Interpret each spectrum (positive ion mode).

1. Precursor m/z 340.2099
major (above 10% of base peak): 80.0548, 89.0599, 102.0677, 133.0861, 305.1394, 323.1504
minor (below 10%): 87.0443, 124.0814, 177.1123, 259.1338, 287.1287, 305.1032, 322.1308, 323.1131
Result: Small ions: 133.0861 C6H13O3+, 89.0599 C4H9O2+, 87.0443 C4H7O2+. Often a marker: 133.0861 (polyethylene glycol unit), 89.0599 (polyethylene glycol unit); isomers are possible. Retention 292 s.

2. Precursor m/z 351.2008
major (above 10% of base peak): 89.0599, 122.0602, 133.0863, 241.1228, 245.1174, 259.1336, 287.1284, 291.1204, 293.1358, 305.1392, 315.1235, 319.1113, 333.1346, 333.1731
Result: Small ions: 133.0863 C6H13O3+, 122.0602 C7H8NO+, 89.0599 C4H9O2+. Often a marker: 89.0599 (polyethylene glycol unit); isomers are possible. Retention 293 s.

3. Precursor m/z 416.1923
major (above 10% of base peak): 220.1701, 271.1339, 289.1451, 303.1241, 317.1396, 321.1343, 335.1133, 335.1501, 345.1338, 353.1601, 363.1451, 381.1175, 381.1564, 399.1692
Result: Main product ions: 363.1451 C19H23O7+, 353.1601 C18H25O7+, 335.1501 C18H23O6+, 317.1396 C18H21O5+. Ion formula C19H30NO9+; adduct and structure open. Retention 300 s.

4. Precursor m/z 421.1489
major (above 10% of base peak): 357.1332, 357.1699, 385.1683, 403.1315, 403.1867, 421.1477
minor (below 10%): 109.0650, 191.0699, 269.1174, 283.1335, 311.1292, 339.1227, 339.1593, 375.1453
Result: Precursor loses CH2O2 + H2O to 357.1332. Ion formula probably C19H26NaO9+. Another ion of the same compound would help confirm this. Retention 305 s.

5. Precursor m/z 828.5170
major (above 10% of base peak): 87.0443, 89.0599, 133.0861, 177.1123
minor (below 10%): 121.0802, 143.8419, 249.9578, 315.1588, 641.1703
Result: [M+NH4]+ of C36H74O19; best candidate, uncertain: OCCOCCOCCOCCOCCOCCOCCOCCOCCOCCOCCOCCOCCOCCOCCOCCOCCOCCO. Class: Organooxygen compounds. Retention 315 s.
Chance of each structure for C36H74O19 [M+NH4]+: OCCOCCOCCOCCOCCOCCOCCOCCOCCOCCOCCOCCOCCOCCOCCOCCOCCOCCO (69%); other (31%)

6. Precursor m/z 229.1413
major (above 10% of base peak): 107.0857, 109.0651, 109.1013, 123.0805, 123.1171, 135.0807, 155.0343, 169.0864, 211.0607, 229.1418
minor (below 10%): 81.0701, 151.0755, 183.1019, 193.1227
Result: Ion formula C10H22NaO4+; adduct and structure open. Another ion of the same compound would help confirm this. Retention 320 s.

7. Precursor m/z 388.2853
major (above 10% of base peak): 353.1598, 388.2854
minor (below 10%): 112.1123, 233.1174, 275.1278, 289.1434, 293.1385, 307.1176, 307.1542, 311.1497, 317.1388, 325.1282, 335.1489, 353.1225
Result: Ion formula probably C24H38NO3+. A better scan would help confirm this. Retention 329 s.

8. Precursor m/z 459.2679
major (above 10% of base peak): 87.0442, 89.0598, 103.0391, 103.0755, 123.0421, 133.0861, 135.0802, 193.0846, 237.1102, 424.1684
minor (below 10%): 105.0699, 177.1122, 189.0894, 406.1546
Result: Small ions: 135.0802 C9H11O+, 103.0755 C5H11O2+, 103.0391 C4H7O3+, 89.0598 C4H9O2+, 87.0442 C4H7O2+. Often a marker: 89.0598 (polyethylene glycol unit); isomers are possible. Formula candidates: C20H40N2NaO8+ (83% of fragment height). Retention 331 s.

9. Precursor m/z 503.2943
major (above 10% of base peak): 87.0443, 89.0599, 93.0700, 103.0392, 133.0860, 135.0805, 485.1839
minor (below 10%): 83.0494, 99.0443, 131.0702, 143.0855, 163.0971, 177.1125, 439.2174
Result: Small ions: 135.0805 C9H11O+, 133.0860 C6H13O3+, 103.0392 C4H7O3+, 89.0599 C4H9O2+, 87.0443 C4H7O2+. Often a marker: 89.0599 (polyethylene glycol unit); isomers are possible. Retention 341 s.

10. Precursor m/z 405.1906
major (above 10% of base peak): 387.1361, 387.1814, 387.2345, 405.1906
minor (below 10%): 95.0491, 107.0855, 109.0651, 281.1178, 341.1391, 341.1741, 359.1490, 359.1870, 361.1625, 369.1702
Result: Precursor loses 2 H2O to 369.1702, C2H6O to 359.1490, CH2O2 + H2O to 341.1741. Likely formula C22H28O7 ([M+H]+, ion C22H29O7+). Retention 357 s.

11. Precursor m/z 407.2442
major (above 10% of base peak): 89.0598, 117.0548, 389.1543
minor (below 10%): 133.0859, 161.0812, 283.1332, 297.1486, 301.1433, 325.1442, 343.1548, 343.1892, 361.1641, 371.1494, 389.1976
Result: Small ions: 161.0812 C7H13O4+, 133.0859 C6H13O3+, 117.0548 C5H9O3+, 89.0598 C4H9O2+. Formula candidates: C23H35O6+ (51% of fragment height). Retention 379 s.

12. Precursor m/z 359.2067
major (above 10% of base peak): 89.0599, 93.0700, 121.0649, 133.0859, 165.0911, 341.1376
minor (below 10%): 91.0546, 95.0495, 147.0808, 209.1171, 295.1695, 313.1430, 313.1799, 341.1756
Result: Main product ions: 165.0911 C10H13O2+, 147.0808 C10H11O+, 133.0859 C6H13O3+, 121.0649 C8H9O+, 93.0700 C7H9+, 89.0599 C4H9O2+. [M+H]+ of C18H30O7; best candidate, uncertain: OCCOCCOCCOCCOCCOCCOc1ccccc1. Class: Phenol ethers. Retention 397 s.
Chance of each structure for C18H30O7 [M+H]+: OCCOCCOCCOCCOCCOCCOc1ccccc1 (64%); other (36%)

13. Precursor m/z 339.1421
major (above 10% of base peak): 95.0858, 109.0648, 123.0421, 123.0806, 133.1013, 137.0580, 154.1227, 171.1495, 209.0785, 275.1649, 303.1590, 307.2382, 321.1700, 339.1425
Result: Ion formula probably C15H24NaO7+. A better scan would help confirm this. Retention 465 s.

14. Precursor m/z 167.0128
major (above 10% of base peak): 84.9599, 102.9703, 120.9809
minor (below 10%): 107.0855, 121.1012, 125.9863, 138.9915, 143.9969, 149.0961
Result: Likely inorganic or metal-containing ion. Retention 476 s.

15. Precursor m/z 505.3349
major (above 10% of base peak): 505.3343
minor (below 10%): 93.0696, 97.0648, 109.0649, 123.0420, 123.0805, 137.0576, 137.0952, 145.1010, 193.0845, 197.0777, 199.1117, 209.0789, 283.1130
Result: [M+Na]+ of C24H50O9; a weak lead is PPG (8), CC(O)COC(C)COC(C)COC(C)COC(C)COC(C)COC(C)COC(C)CO or something close to it. Another ion of the same compound would help confirm this. Retention 477 s.

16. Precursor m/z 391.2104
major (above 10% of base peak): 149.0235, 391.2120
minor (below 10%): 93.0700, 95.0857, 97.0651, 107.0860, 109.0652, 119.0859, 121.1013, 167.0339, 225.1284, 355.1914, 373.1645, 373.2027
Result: Likely formula C22H30O6 ([M+H]+, ion C22H31O6+). Retention 480 s.

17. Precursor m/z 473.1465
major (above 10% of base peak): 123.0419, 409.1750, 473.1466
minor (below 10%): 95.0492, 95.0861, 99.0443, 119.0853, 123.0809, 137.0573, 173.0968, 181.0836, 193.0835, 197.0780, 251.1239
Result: Small ions: 119.0853 C9H11+, 99.0443 C5H7O2+, 95.0861 C7H11+, 95.0492 C6H7O+. Retention 505 s.

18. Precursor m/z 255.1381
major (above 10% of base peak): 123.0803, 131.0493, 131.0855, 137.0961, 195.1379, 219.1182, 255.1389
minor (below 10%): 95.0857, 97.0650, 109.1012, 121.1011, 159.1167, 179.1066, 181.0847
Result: Fragments: 179.1066 C11H15O2+, 137.0961 C9H13O+, 131.0855 C10H11+, 131.0493 C9H7O+, 109.1012 C8H13+, 97.0650 C6H9O+. Ion formula C17H19O2+; adduct and structure open. Retention 532 s.

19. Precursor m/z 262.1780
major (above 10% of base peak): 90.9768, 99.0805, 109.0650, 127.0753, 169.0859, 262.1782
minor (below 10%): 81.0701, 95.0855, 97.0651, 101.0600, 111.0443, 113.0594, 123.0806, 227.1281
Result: Small ions: 127.0753 C7H11O2+, 113.0594 C6H9O2+, 109.0650 C7H9O+, 101.0600 C5H9O2+, 99.0805 C6H11O+. Retention 539 s.

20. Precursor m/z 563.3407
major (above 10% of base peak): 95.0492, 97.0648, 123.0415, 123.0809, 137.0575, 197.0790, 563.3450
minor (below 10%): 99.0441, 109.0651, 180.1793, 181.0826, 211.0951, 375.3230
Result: Small ions: 109.0651 C7H9O+, 99.0441 C5H7O2+, 97.0648 C6H9O+, 95.0492 C6H7O+. Retention 558 s.

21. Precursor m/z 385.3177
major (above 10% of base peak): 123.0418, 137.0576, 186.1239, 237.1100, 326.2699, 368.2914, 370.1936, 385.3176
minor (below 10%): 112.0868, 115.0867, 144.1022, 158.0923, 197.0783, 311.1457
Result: Precursor loses NH3 to 368.2914. [M+H]+ of C20H40N4O3; a weak lead is Ethyl lauroyl arginate, CCCCCCCCCCCC(=O)NC(CCCN=C(N)N)C(=O)OCC or something close to it. Class: Carboxylic acids and derivatives. Retention 564 s.
Chance of each structure for C20H40N4O3 [M+H]+: Ethyl lauroyl arginate, CCCCCCCCCCCC(=O)NC(CCCN=C(N)N)C(=O)OCC (37%); other (63%)

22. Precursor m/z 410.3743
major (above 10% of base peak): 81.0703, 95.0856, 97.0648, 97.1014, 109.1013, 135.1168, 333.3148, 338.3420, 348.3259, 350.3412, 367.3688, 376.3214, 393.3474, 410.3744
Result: Precursor loses NH3 to 393.3474, HNCO to 367.3688. Small ions: 109.1013 C8H13+, 97.1014 C7H13+, 97.0648 C6H9O+, 95.0856 C7H11+, 81.0703 C6H9+. Formula candidates: C24H48N3O2+ (84% of fragment height). The first would be C24H47N3O2 as [M+H]+. Retention 587 s.

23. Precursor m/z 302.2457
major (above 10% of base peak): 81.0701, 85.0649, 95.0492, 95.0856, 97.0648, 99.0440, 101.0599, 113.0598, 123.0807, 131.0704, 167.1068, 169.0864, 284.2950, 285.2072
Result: Ion formula probably C18H33NNaO+. Another ion of the same compound would help confirm this. Retention 600 s.

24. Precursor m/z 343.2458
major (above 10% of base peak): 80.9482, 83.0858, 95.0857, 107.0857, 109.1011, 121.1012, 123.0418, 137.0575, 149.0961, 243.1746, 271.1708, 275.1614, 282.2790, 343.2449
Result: Likely formula C17H36O5 ([M+Na]+, ion C17H36NaO5+). Another ion of the same compound would help confirm this. Retention 603 s.

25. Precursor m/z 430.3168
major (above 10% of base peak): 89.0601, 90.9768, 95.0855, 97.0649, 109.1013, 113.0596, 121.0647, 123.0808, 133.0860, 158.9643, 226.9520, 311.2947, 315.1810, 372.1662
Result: Likely formula C23H40O6 ([M+NH4]+, ion C23H44NO6+). A better scan would help confirm this. Retention 617 s.

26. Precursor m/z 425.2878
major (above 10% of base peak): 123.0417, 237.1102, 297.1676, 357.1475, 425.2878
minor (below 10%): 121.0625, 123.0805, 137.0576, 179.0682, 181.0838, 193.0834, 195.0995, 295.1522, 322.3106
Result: Peaks explained: 297.1676 C14H26NaO5+, 237.1102 C11H18NaO4+, 195.0995 C9H16NaO3+, 179.0682 C8H12NaO3+, 137.0576 C6H10NaO2+, 123.0417 C5H8NaO2+. Ion formula probably C22H42NaO6+. Retention 618 s.

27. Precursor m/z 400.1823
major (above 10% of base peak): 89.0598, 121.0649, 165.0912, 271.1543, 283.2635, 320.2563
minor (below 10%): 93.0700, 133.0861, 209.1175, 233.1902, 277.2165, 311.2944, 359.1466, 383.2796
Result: Small ions: 165.0912 C10H13O2+, 133.0861 C6H13O3+, 121.0649 C8H9O+, 89.0598 C4H9O2+. Retention 631 s.

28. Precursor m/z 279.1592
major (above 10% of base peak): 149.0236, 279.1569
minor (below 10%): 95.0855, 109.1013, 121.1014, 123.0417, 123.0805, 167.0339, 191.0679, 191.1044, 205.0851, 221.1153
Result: Likely formula C16H22O4 ([M+H]+, ion C16H23O4+). Class: Benzene and substituted derivatives. Retention 636 s.
Chance of each structure for C16H22O4 [M+H]+: Dibutyl phthalate, CCCCOC(=O)c1ccccc1C(=O)OCCCC (30%); Diisobutyl phthalate, CC(C)COC(=O)c1ccccc1C(=O)OCC(C)C (11%); MEHP, CCCCC(CC)COC(=O)c1ccccc1C(=O)O (7%); Octyl hydrogen phthalate, CCCCCCCCOC(=O)c1ccccc1C(=O)O (5%); other (47%)

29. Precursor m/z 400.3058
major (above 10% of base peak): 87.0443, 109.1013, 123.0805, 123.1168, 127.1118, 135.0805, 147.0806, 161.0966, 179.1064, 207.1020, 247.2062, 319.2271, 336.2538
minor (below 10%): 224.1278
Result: Ion formula probably C22H42NO5+. A better scan would help confirm this. Retention 655 s.

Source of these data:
Source given for the study: environmental samples
Instrument: Q Exactive
Time: initial
Material: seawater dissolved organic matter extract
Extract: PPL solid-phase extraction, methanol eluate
Setting: dark incubation experiment
Project: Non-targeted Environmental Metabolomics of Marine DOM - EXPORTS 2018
